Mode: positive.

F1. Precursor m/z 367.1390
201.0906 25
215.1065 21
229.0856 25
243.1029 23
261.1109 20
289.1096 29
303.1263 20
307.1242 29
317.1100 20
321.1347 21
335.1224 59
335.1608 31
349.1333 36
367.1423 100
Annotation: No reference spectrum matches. Formula: undetermined. Mass differences fit CH2O2 to 321.1347. Elutes at 4.7 min.

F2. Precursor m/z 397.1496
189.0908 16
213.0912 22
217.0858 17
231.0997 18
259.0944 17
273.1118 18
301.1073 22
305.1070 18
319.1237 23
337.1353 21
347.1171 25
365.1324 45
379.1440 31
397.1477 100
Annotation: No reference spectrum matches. Formula: undetermined. Mass differences fit C6H12O6 to 217.0858. Elutes at 4.7 min.

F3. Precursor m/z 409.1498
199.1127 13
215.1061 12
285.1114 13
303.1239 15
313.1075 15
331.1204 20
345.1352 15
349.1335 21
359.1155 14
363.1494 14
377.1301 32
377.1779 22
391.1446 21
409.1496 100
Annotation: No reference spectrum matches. Formula: undetermined. Mass differences fit CH2O2 + H2O to 345.1352. Elutes at 4.7 min.

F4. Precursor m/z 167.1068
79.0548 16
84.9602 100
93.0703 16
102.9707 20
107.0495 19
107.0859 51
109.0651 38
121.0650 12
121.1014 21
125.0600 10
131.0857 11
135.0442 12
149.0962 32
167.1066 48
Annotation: Composition C10H15O2+; not identified further. (p = 1.00). Elutes at 4.8 min.
Peak assignments: 167.1066 precursor | 149.0962 C10H13O+ | 131.0857 C10H11+ | 125.0600 C7H9O2+ | 121.1014 C9H13+ | 121.0650 C8H9O+ | 109.0651 C7H9O+ | 107.0859 C8H11+ | 107.0495 C7H7O+ | 93.0703 C7H9+ | 79.0548 C6H7+

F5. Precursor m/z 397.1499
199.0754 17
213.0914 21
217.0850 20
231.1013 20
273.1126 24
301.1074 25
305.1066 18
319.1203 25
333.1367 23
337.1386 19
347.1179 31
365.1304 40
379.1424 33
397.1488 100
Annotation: Ion C19H25O9+, likely [M+H]+ of C19H24O9; structure open. (p = 0.84). Elutes at 4.8 min.
Peak assignments: 397.1488 precursor | 301.1074 C17H17O5+ | 273.1126 C16H17O4+ | 231.1013 C14H15O3+ | 213.0914 C14H13O2+ | 199.0754 C13H11O2+

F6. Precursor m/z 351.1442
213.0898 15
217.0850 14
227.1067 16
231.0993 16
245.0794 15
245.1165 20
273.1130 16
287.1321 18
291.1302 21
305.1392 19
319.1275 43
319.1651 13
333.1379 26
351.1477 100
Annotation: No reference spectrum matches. Formula: undetermined. Mass differences fit CH2O2 to 305.1392. Elutes at 4.8 min.

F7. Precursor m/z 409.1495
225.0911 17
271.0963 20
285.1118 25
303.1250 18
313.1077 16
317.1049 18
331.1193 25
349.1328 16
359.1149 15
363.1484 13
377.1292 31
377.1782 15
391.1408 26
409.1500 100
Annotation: Ion C20H25O9+, likely [M+H]+ of C20H24O9; structure open. (p = 0.85). Elutes at 4.8 min.
Peak assignments: 409.1500 precursor | 391.1408 C20H23O8+ | 331.1193 C18H19O6+ | 313.1077 C18H17O5+ | 271.0963 C16H15O4+ | 225.0911 C15H13O2+

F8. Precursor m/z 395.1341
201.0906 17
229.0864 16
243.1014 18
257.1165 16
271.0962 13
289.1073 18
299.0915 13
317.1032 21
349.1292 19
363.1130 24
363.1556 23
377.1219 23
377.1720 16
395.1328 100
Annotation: Ion C19H23O9+, likely [M+H]+ of C19H22O9; structure open. (p = 0.90). Elutes at 4.9 min.
Peak assignments: 395.1328 precursor | 349.1292 C18H21O7+ | 317.1032 C17H17O6+ | 299.0915 C17H15O5+ | 289.1073 C16H17O5+ | 243.1014 C15H15O3+ | 229.0864 C14H13O3+ | 201.0906 C13H13O2+

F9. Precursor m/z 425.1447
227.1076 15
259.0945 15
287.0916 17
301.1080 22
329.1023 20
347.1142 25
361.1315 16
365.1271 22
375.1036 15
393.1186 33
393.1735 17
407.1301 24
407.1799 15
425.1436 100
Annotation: Ion C20H25O10+, likely [M+H]+ of C20H24O10; structure open. (p = 0.82). Elutes at 4.9 min.
Peak assignments: 425.1436 precursor | 393.1186 C19H21O9+ | 347.1142 C18H19O7+ | 329.1023 C18H17O6+ | 301.1080 C17H17O5+ | 287.0916 C16H15O5+ | 227.1076 C15H15O2+

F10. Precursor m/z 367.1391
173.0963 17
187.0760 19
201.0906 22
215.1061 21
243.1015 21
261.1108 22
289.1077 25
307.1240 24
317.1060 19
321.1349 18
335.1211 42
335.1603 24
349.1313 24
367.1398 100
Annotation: Tentative composition C18H23O8+. (p = 0.78). Elutes at 4.9 min.
Peak assignments: 367.1398 precursor | 321.1349 C17H21O6+ | 289.1077 C16H17O5+ | 243.1015 C15H15O3+ | 201.0906 C13H13O2+ | 187.0760 C12H11O2+ | 173.0963 C12H13O+

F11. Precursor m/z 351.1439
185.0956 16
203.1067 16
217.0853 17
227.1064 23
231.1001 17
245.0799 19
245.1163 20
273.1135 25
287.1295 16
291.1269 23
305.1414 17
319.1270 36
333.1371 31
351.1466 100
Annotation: Ion C18H23O7+, likely [M+H]+ of C18H22O7; structure open. A better scan would help confirm this. (p = 0.81). Elutes at 4.9 min.
Peak assignments: 351.1466 precursor | 287.1295 C17H19O4+ | 273.1135 C16H17O4+ | 227.1064 C15H15O2+ | 203.1067 C13H15O2+ | 185.0956 C13H13O+

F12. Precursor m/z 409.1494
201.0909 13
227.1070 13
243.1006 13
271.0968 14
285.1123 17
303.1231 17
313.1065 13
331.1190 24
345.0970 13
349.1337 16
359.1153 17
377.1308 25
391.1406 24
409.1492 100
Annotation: Ion C20H25O9+, likely [M+H]+ of C20H24O9; structure open. (p = 0.94). Elutes at 5.0 min.
Peak assignments: 409.1492 precursor | 391.1406 C20H23O8+ | 345.0970 C18H17O7+ | 331.1190 C18H19O6+ | 303.1231 C17H19O5+ | 285.1123 C17H17O4+ | 271.0968 C16H15O4+ | 227.1070 C15H15O2+ | 201.0909 C13H13O2+

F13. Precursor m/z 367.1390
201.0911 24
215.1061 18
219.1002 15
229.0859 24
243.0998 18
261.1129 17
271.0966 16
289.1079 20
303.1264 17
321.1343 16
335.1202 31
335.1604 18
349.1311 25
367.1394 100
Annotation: Composition C18H23O8+; not identified further. (p = 0.94). Elutes at 5.0 min.
Peak assignments: 367.1394 precursor | 321.1343 C17H21O6+ | 289.1079 C16H17O5+ | 271.0966 C16H15O4+ | 261.1129 C15H17O4+ | 229.0859 C14H13O3+ | 201.0911 C13H13O2+

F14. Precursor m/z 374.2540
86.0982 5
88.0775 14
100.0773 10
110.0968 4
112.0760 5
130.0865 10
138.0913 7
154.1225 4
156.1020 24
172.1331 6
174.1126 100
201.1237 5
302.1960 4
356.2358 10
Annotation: Ion C19H36NO6+, likely [M+H]+ of C19H35NO6; structure open. (p = 0.78). Elutes at 5.1 min.
Peak assignments: 174.1126 C8H16NO3+ | 172.1331 C9H18NO2+ | 156.1020 C8H14NO2+ | 138.0913 C8H12NO+ | 130.0865 C6H12NO2+ | 112.0760 C6H10NO+

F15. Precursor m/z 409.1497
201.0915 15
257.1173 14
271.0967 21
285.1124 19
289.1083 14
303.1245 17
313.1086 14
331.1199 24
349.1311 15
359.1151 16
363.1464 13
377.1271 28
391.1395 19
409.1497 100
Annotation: Ion C20H25O9+, likely [M+H]+ of C20H24O9; structure open. (p = 0.95). Elutes at 5.1 min.
Peak assignments: 409.1497 precursor | 391.1395 C20H23O8+ | 313.1086 C18H17O5+ | 303.1245 C17H19O5+ | 289.1083 C16H17O5+ | 285.1124 C17H17O4+ | 271.0967 C16H15O4+ | 257.1173 C16H17O3+ | 201.0915 C13H13O2+

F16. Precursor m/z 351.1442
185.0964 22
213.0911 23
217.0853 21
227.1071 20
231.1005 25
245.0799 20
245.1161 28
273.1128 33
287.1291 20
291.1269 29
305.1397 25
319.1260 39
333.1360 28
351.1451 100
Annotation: Ion C18H23O7+, likely [M+H]+ of C18H22O7; structure open. (p = 0.89). Elutes at 5.1 min.
Peak assignments: 351.1451 precursor | 305.1397 C17H21O5+ | 287.1291 C17H19O4+ | 273.1128 C16H17O4+ | 227.1071 C15H15O2+ | 213.0911 C14H13O2+ | 185.0964 C13H13O+

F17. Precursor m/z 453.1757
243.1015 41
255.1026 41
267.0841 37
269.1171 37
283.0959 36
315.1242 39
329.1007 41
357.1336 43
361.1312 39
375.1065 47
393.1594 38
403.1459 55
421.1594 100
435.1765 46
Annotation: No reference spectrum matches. Formula: undetermined. Elutes at 5.2 min.

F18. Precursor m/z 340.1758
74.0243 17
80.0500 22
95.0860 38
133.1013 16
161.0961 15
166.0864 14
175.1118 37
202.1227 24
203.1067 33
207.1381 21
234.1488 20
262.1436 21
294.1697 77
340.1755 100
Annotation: Ion C17H26NO6+, likely [M+H]+ of C17H25NO6; structure open. Likely class: Carboxylic acids and derivatives. (p = 0.97). Elutes at 5.2 min.
Peak assignments: 340.1755 precursor | 262.1436 C15H20NO3+ | 234.1488 C14H20NO2+ | 207.1381 C13H19O2+ | 203.1067 C13H15O2+ | 202.1227 C13H16NO+ | 175.1118 C12H15O+ | 166.0864 C9H12NO2+ | 161.0961 C11H13O+ | 133.1013 C10H13+ | 95.0860 C7H11+ | 80.0500 C5H6N+ | 74.0243 C2H4NO2+

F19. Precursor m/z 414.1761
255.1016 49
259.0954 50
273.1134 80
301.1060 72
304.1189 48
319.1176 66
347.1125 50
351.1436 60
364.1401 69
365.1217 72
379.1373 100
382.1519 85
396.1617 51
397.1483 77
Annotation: Tentative composition C19H28NO9+. (p = 0.84). Elutes at 5.2 min.
Peak assignments: 382.1519 C18H24NO8+ | 364.1401 C18H22NO7+ | 347.1125 C18H19O7+ | 319.1176 C17H19O6+ | 304.1189 C16H18NO5+ | 273.1134 C16H17O4+ | 255.1016 C16H15O3+

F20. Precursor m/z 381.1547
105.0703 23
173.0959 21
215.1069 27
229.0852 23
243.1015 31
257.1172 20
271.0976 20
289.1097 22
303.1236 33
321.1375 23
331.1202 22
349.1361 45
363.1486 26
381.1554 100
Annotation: Ion C19H25O8+, likely [M+H]+ of C19H24O8; structure open. (p = 0.93). Elutes at 5.2 min.
Peak assignments: 381.1554 precursor | 303.1236 C17H19O5+ | 271.0976 C16H15O4+ | 257.1172 C16H17O3+ | 243.1015 C15H15O3+ | 215.1069 C14H15O2+ | 173.0959 C12H13O+ | 105.0703 C8H9+

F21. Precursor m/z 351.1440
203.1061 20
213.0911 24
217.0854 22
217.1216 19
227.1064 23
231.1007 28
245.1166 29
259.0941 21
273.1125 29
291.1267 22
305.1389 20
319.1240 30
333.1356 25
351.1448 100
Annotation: Ion C18H23O7+, likely [M+H]+ of C18H22O7; structure open. (p = 0.89). Elutes at 5.3 min.
Peak assignments: 351.1448 precursor | 305.1389 C17H21O5+ | 273.1125 C16H17O4+ | 227.1064 C15H15O2+ | 213.0911 C14H13O2+

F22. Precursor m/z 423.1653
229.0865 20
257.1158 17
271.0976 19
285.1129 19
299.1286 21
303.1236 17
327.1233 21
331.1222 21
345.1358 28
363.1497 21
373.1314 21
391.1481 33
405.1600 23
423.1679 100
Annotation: Ion C21H27O9+, likely [M+H]+ of C21H26O9; structure open. Elutes at 5.3 min.

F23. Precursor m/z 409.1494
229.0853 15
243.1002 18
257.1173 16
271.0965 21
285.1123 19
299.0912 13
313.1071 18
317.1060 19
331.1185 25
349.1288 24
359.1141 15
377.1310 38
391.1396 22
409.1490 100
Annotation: Ion C20H25O9+, likely [M+H]+ of C20H24O9; structure open. (p = 0.91). Elutes at 5.3 min.
Ranked candidates for C20H24O9 [M+H]+: COC(=O)C(C)C1OC(=O)C=C2C1C(O)C1OC(=O)C3(C)C(O)C4OC4C2(C)C13 (in silico) (0.13) | other (0.87)
Peak assignments: 409.1490 precursor | 391.1396 C20H23O8+ | 359.1141 C19H19O7+ | 349.1288 C18H21O7+ | 331.1185 C18H19O6+ | 313.1071 C18H17O5+ | 285.1123 C17H17O4+ | 271.0965 C16H15O4+ | 257.1173 C16H17O3+

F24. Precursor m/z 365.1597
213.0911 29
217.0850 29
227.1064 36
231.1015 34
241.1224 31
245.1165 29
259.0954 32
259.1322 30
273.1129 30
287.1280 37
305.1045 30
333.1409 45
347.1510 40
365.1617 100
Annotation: Ion C19H25O7+, likely [M+H]+ of C19H24O7; structure open. (p = 0.92). Elutes at 5.4 min.
Peak assignments: 365.1617 precursor | 287.1280 C17H19O4+ | 273.1129 C16H17O4+ | 241.1224 C16H17O2+ | 231.1015 C14H15O3+ | 227.1064 C15H15O2+ | 213.0911 C14H13O2+

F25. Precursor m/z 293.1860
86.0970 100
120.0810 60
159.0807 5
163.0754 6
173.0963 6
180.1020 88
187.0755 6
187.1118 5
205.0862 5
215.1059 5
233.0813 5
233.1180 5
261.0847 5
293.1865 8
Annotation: Tentatively COC(=O)C(Cc1ccccc1)NC(=O)C(N)CC(C)C or a related isomer (C16H24N2O3, [M+H]+). (p = 0.52). Elutes at 5.4 min.
Ranked candidates for C16H24N2O3 [M+H]+: COC(=O)C(Cc1ccccc1)NC(=O)C(N)CC(C)C (0.39) | other (0.61)
Peak assignments: 293.1865 precursor | 233.1180 C14H17O3+ | 205.0862 C12H13O3+ | 187.1118 C13H15O+ | 180.1020 C10H14NO2+ | 173.0963 C12H13O+ | 163.0754 C10H11O2+ | 159.0807 C11H11O+ | 120.0810 C8H10N+ | 86.0970 C5H12N+

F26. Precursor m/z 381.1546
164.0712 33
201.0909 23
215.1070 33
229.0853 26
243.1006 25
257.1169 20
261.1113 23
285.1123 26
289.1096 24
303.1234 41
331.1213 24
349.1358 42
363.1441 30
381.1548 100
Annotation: Ion C19H25O8+, likely [M+H]+ of C19H24O8; structure open. A better scan would help confirm this. (p = 0.91). Elutes at 5.4 min.
Peak assignments: 381.1548 precursor | 363.1441 C19H23O7+ | 303.1234 C17H19O5+ | 285.1123 C17H17O4+ | 215.1070 C14H15O2+ | 201.0909 C13H13O2+

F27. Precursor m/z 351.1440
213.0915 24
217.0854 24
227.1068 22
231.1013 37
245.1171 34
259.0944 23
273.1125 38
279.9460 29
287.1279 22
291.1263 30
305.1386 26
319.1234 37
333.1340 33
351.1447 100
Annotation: Ion C18H23O7+, likely [M+H]+ of C18H22O7; structure open. (p = 0.88). Elutes at 5.4 min.
Peak assignments: 351.1447 precursor | 333.1340 C18H21O6+ | 305.1386 C17H21O5+ | 287.1279 C17H19O4+ | 273.1125 C16H17O4+ | 245.1171 C15H17O3+ | 231.1013 C14H15O3+ | 227.1068 C15H15O2+ | 213.0915 C14H13O2+

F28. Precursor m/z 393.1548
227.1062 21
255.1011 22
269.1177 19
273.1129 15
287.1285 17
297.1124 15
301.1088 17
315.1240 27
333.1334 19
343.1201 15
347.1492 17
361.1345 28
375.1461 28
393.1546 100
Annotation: Ion C20H25O8+, likely [M+H]+ of C20H24O8; structure open. (p = 0.85). Elutes at 5.4 min.
Peak assignments: 393.1546 precursor | 347.1492 C19H23O6+ | 333.1334 C18H21O6+ | 315.1240 C18H19O5+ | 301.1088 C17H17O5+ | 297.1124 C18H17O4+ | 287.1285 C17H19O4+ | 273.1129 C16H17O4+ | 269.1177 C17H17O3+

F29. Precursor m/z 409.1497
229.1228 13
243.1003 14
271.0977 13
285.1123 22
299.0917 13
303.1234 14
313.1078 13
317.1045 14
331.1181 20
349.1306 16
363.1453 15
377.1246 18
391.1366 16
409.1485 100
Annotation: Ion C20H25O9+, likely [M+H]+ of C20H24O9; structure open. (p = 0.88). Elutes at 5.4 min.
Peak assignments: 409.1485 precursor | 377.1246 C19H21O8+ | 363.1453 C19H23O7+ | 331.1181 C18H19O6+ | 313.1078 C18H17O5+ | 303.1234 C17H19O5+ | 299.0917 C17H15O5+ | 285.1123 C17H17O4+ | 271.0977 C16H15O4+ | 229.1228 C15H17O2+

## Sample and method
Source given for the study: environmental samples
Sample metadata: material: algae extract 45% in marine DOM; method: laboratory 7; extract: PPL solid-phase extraction
Project: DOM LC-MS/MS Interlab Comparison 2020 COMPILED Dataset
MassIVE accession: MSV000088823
